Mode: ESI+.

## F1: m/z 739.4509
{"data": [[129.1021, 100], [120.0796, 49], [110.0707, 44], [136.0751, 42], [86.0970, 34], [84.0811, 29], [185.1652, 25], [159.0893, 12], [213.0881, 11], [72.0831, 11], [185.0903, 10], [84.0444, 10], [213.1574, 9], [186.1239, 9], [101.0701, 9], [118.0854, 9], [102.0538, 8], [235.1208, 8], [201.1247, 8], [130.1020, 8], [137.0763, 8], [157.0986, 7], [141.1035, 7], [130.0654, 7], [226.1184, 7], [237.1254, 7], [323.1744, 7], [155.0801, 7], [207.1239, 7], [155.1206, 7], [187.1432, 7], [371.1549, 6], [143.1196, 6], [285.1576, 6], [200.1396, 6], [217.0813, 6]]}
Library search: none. Formula: undetermined. Low-mass fragments fit 136.0751 C8H10NO+, 130.0654 C9H8N+, 110.0707 C5H8N3+, 84.0811 C5H10N+, 84.0444 C4H6NO+. Often a marker: 136.0751 (tyrosine immonium), 110.0707 (histidine immonium), 84.0811 (lysine or pipecolate immonium); isomers are possible. Eluted at 4.0 min.

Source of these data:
Organism: Homo sapiens
Instrument: impact
Material: intestinal biopsy
Clinical group: inflammatory bowel disease
Tags: IBD, Biopsy, GNPS, metabolomics
